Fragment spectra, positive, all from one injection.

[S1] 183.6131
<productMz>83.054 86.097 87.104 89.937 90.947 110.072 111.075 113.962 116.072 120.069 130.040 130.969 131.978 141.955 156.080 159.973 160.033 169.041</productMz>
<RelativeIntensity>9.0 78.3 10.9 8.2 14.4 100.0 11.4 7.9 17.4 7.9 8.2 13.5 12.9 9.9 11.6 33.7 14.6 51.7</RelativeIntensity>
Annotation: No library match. Formula: undetermined. RT 33 s.

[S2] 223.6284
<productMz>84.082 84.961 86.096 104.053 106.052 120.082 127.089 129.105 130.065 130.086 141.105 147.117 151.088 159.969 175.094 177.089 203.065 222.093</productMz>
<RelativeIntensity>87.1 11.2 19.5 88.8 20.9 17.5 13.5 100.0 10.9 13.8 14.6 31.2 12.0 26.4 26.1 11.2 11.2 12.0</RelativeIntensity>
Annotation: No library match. Formula: undetermined. RT 33 s.

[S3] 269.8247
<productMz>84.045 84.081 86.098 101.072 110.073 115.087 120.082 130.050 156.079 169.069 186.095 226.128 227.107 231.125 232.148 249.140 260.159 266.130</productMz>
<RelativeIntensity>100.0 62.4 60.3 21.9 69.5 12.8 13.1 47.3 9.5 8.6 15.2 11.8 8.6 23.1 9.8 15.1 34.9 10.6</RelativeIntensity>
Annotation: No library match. Formula: undetermined. RT 34 s.

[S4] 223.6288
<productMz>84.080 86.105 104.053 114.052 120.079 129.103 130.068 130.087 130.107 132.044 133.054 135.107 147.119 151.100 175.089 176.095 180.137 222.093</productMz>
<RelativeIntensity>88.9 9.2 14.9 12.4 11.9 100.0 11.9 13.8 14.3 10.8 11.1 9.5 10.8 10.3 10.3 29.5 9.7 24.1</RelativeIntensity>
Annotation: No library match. Formula: undetermined. RT 35 s.

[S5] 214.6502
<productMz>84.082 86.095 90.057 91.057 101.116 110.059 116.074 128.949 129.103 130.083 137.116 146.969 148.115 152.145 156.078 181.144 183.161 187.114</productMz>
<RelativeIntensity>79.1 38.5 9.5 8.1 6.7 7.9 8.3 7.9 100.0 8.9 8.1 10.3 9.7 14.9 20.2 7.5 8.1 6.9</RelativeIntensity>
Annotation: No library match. Formula: undetermined. RT 35 s.

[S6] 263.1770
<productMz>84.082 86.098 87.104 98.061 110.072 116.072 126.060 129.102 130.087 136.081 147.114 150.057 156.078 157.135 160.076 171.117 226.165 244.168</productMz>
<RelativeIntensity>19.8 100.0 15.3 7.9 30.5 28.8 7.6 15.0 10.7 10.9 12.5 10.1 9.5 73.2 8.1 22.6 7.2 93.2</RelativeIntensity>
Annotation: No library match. Formula: undetermined. By mass alone: 171.117 C13H15+, 157.135 C8H17N2O+, 98.061 C5H8NO+, 86.098 C5H12N+, 84.082 C5H10N+. Often a marker: 86.098 (leucine or isoleucine immonium), 84.082 (lysine or pipecolate immonium); isomers are possible. RT 36 s.

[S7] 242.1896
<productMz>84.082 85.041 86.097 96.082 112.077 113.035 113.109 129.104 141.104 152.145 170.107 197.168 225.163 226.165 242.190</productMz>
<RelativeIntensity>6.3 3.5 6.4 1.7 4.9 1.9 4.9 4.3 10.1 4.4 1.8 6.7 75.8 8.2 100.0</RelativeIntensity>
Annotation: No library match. Tentative formulas, best first: C17H24N+ (40% of fragment height). If right, neutral C17H23N, [M+H]+. Assuming C17H24N+: main product ions: 225.163 C17H21+, 86.097 C5H12N+, 84.082 C5H10N+. Mass differences fit NH3 to 225.163. RT 37 s.

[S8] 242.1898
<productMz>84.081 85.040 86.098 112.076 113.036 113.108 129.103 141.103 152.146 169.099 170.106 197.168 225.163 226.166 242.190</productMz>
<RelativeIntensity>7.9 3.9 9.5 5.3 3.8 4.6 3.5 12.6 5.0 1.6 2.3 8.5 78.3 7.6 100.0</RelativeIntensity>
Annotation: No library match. Tentative formulas, best first: C17H24N+ (31% of fragment height). Assuming C17H24N+: fragments: 225.163 C17H21+, 84.081 C5H10N+. Mass differences fit NH3 to 225.163. RT 38 s.

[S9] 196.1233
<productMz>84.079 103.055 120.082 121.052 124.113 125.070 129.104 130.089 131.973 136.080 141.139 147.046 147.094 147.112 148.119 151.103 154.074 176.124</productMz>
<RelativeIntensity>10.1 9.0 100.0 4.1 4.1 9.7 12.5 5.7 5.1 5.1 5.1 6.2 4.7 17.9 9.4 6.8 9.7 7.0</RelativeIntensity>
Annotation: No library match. Formula: undetermined. By mass alone: 129.104 C6H13N2O+. RT 38 s.

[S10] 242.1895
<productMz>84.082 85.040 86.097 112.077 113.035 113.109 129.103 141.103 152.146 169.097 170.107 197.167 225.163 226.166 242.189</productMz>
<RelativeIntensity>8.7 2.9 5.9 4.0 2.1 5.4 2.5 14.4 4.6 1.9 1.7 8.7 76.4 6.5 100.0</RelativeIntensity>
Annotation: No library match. Tentative formulas, best first: C17H24N+ (37% of fragment height). Assuming C17H24N+: assigned ions: 225.163 C17H21+, 86.097 C5H12N+, 84.082 C5H10N+. Mass differences fit NH3 to 225.163. RT 39 s.

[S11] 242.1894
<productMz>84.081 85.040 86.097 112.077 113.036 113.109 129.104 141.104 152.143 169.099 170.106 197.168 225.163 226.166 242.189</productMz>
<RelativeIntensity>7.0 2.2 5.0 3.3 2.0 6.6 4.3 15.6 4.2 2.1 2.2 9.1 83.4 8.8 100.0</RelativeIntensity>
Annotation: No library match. Tentative formulas, best first: C17H24N+ (42% of fragment height). If right, neutral C17H23N, [M+H]+. Assuming C17H24N+: fragments: 225.163 C17H21+, 152.143 C10H18N+, 86.097 C5H12N+, 84.081 C5H10N+. Mass differences fit NH3 to 225.163. RT 40 s.

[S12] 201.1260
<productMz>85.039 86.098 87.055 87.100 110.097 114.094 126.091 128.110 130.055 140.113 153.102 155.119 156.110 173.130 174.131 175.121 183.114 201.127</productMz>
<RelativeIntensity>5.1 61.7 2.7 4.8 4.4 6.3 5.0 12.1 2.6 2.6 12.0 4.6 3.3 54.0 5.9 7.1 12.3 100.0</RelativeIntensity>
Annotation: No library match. Formula: undetermined. Mass differences fit H2O to 183.114, CO to 173.130. By mass alone: 86.098 C5H12N+. Often a marker: 86.098 (leucine or isoleucine immonium); isomers are possible. RT 41 s.

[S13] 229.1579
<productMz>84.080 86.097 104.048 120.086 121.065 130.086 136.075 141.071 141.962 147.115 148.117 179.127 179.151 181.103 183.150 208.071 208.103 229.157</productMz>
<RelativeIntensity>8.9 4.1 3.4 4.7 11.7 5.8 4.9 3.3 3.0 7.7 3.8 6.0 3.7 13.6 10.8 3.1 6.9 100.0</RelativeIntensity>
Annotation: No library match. Formula: undetermined. Mass differences fit CH2O2 to 183.150. RT 41 s.

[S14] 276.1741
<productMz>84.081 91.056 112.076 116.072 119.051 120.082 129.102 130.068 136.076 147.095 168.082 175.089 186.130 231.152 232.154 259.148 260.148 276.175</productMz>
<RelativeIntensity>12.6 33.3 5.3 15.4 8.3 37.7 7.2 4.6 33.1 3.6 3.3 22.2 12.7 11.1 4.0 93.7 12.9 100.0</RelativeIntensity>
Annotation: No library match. Tentative formulas, best first: C12H26N3O2S+ (90% of fragment height). Mass differences fit NH3 to 259.148, CH3NO to 231.152. By mass alone: 116.072 C5H10NO2+, 84.081 C5H10N+. RT 41 s.

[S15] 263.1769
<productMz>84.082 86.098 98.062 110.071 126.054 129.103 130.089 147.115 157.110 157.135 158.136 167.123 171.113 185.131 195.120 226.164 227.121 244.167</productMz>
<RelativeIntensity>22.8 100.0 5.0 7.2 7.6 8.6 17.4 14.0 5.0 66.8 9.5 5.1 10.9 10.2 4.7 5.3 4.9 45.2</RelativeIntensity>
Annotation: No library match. Formula: undetermined. Mass differences fit C6H6 to 185.131. By mass alone: 157.135 C8H17N2O+, 129.103 C6H13N2O+, 84.082 C5H10N+. Often a marker: 84.082 (lysine or pipecolate immonium); isomers are possible. RT 41 s.

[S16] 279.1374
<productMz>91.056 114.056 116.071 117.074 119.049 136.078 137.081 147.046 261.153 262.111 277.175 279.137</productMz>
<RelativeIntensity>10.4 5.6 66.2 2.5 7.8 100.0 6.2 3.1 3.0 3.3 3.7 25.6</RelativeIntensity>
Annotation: Ion formula probably C19H19O2+. May be an in-source fragment. Much of the strong signal is not assigned to this ion. RT 42 s.

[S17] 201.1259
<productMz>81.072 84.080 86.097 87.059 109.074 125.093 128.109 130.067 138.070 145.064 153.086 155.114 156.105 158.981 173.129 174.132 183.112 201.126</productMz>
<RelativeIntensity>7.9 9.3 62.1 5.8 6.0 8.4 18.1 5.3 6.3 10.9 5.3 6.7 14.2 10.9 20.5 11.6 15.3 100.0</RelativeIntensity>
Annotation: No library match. Formula: undetermined. Mass differences fit CO to 173.129, CH3NO to 156.105, C4H8 to 145.064. By mass alone: 86.097 C5H12N+. Often a marker: 86.097 (leucine or isoleucine immonium); isomers are possible. RT 42 s.

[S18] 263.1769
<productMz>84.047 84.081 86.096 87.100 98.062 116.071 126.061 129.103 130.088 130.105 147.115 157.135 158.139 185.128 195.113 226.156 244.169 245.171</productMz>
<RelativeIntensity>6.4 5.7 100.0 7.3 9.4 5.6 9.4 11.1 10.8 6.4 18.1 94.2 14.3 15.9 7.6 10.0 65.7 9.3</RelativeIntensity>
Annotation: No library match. Formula: undetermined. Mass differences fit C6H6 to 185.128. By mass alone: 130.088 C6H12NO2+, 129.103 C6H13N2O+, 116.071 C5H10NO2+, 86.096 C5H12N+, 84.081 C5H10N+. Often a marker: 86.096 (leucine or isoleucine immonium); isomers are possible. RT 42 s.

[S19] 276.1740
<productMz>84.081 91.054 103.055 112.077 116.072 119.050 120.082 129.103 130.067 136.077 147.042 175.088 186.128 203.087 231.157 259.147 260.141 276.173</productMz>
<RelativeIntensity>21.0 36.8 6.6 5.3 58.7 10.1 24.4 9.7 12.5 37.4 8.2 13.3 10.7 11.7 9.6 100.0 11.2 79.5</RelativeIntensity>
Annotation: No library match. Formula: undetermined. Mass differences fit NH3 to 259.147. By mass alone: 84.081 C5H10N+. Often a marker: 84.081 (lysine or pipecolate immonium); isomers are possible. RT 43 s.

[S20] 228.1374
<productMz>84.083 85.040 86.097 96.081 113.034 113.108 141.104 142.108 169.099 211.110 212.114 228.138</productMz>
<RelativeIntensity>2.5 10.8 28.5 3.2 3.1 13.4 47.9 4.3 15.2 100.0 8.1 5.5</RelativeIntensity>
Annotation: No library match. Formula: undetermined. Mass differences fit NH3 to 211.110. By mass alone: 113.108 C6H13N2+, 86.097 C5H12N+. Often a marker: 86.097 (leucine or isoleucine immonium); isomers are possible. RT 43 s.

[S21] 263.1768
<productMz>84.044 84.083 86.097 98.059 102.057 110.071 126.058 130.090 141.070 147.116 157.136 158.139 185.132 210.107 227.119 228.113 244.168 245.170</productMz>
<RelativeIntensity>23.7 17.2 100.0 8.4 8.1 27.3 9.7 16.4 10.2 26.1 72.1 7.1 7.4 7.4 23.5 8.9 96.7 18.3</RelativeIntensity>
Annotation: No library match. Formula: undetermined. By mass alone: 86.097 C5H12N+, 84.044 C4H6NO+. Often a marker: 86.097 (leucine or isoleucine immonium), 84.044 (glutamate or glutamine fragment); isomers are possible. RT 44 s.

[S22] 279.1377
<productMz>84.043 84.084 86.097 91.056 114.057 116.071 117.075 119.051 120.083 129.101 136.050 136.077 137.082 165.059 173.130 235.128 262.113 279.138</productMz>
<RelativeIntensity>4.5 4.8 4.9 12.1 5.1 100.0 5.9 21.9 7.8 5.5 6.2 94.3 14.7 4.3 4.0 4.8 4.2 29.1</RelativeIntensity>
<assignment>"C4H6NO+ loss of C10H13NO3" "" "C5H12N+ loss of C9H7NO4" "" "" "C5H10NO2+ loss of C9H9NO2" "" "" "" "C6H13N2O+ loss of C8H6O3" "" "C8H10NO+ loss of C6H9NO3" "" "" "" "" "" ""</assignment>
Annotation: Likely tyrosyl-proline, NC(Cc1ccc(O)cc1)C(=O)N1CCCC1C(=O)O or a close isomer (C14H18N2O4, [M+H]+). Class: Carboxylic acids and derivatives. RT 44 s.
Structure candidates for C14H18N2O4 [M+H]+, most likely first: tyrosyl-proline, NC(Cc1ccc(O)cc1)C(=O)N1CCCC1C(=O)O: 0.75 | none of these: 0.25

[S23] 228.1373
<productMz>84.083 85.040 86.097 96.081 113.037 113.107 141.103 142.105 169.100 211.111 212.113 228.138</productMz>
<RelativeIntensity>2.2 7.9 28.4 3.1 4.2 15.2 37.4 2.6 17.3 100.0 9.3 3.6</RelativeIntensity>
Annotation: Ion C10H18N3O3+, likely [M+H]+ of C10H17N3O3; structure open. RT 44 s.

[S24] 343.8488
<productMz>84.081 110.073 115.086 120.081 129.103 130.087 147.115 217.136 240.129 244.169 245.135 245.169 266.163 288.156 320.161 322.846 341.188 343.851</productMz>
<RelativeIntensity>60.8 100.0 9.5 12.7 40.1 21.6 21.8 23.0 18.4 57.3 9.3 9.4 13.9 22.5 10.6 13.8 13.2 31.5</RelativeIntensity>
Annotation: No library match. Formula: undetermined. By mass alone: 120.081 C8H10N+, 115.086 C5H11N2O+, 84.081 C5H10N+. Often a marker: 84.081 (lysine or pipecolate immonium); isomers are possible. RT 45 s.

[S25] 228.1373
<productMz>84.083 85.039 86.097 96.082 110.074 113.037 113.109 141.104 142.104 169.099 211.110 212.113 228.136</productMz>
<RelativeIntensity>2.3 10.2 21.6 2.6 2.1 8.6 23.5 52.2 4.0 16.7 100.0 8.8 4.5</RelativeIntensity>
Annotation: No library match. Formula: undetermined. Mass differences fit NH3 to 211.110. By mass alone: 86.097 C5H12N+. Often a marker: 86.097 (leucine or isoleucine immonium); isomers are possible. RT 45 s.

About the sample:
Study organism: Escherichia coli
Acquired on: maXis 4G
Study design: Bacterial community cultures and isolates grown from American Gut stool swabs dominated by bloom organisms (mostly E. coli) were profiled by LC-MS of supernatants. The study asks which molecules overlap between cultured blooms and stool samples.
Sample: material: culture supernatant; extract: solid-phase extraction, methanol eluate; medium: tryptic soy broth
Project: AMG Bloom Attack
